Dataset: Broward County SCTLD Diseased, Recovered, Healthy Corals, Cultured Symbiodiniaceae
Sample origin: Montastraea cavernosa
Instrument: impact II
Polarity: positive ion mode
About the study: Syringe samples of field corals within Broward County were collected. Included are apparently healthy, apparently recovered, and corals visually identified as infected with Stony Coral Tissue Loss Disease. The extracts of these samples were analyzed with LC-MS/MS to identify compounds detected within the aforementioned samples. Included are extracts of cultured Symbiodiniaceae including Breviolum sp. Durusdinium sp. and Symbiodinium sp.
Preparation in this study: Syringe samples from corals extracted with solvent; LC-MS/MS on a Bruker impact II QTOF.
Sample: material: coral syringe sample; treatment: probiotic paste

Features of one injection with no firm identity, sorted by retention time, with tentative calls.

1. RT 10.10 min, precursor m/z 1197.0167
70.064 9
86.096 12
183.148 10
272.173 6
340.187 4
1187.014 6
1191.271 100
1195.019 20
Fragments with one fitting formula: 86.096 C5H12N+, 70.064 C4H8N+.

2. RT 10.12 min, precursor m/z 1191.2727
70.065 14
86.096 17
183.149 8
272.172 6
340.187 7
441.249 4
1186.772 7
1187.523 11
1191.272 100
Fragments with one fitting formula: 86.096 C5H12N+, 70.065 C4H8N+.

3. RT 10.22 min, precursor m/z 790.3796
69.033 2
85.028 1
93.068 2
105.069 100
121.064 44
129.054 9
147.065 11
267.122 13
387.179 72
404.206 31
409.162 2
Likely formula C22H26O6 ([2M+NH4]+, ion C44H56NO12+). Another ion of the same compound would help confirm this.

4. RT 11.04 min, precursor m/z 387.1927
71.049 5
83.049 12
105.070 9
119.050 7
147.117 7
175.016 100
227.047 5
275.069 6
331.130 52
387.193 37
Neutral losses: C4H8 to 331.130. Fragments with one fitting formula: 147.117 C11H15+, 105.070 C8H9+. Formula candidates: C19H32O6P+, score 0.40.

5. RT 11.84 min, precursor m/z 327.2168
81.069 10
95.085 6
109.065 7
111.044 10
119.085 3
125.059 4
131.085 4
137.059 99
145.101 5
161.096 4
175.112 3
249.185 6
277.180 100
Ion formula probably C18H31O5+.
Ranked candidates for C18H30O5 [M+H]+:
  11-(2-methoxy-3,4-dimethyl-5-oxofuran-2-yl)undecanoic acid, COC1(CCCCCCCCCCC(=O)O)OC(=O)C(C)=C1C (0.23)
  COC(=O)CCCCCCCCCCC1(O)OC(=O)C(C)=C1C (0.06)
  something else (0.71)

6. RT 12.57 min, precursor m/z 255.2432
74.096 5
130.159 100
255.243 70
Assigned ions: 130.159 C8H20N+, 74.096 C4H12N+. Likely formula C15H30N2O ([M+H]+, ion C15H31N2O+). Likely class: Organic carbonic acids and derivatives.
Ranked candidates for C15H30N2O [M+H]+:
  3-cyclohexyl-1,1-bis(2-methylpropyl)urea, CC(C)CN(CC(C)C)C(=O)NC1CCCCC1 (0.34)
  1,1-dibutyl-3-cyclohexylurea, CCCCN(CCCC)C(=O)NC1CCCCC1 (0.14)
  something else (0.52)

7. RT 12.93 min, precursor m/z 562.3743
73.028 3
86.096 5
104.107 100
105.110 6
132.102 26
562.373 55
Fragments: 132.102 C6H14NO2+, 104.107 C5H14NO+, 86.096 C5H12N+. Tentatively LDGCC 22:6, CCC=CCC=CCC=CCC=CCC=CCC=CCCC(=O)OCC(O)COC(OCC[N+](C)(C)C)C(=O)[O-] or a related isomer (C32H51NO7, [M+H]+). Likely class: Glycerolipids.
Ranked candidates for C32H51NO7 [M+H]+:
  LDGCC 22:6, CCC=CCC=CCC=CCC=CCC=CCC=CCCC(=O)OCC(O)COC(OCC[N+](C)(C)C)C(=O)[O-] (0.66)
  CCC=CCC=CCC=CCC=CCC=CCC=CCCC(=O)OC(CO)COC(OCC[N+](C)(C)C)C(=O)[O-] (in silico) (0.03)
  something else (0.31)

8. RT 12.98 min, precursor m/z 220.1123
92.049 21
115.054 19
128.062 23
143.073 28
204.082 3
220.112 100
Fragment formulas: 115.054 C9H7+, 92.049 C6H6N+. Likely N-phenyl-2H-naphthalen-1-imine, C1=Cc2ccccc2C(=Nc2ccccc2)C1 (C16H13N, [M+H]+). Likely class: Naphthalenes.
Ranked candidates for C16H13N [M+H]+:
  N-phenyl-2H-naphthalen-1-imine, C1=Cc2ccccc2C(=Nc2ccccc2)C1 (0.72)
  N-phenyl-1H-naphthalen-2-imine, C1=Cc2ccccc2CC1=Nc1ccccc1 (0.06)
  something else (0.22)
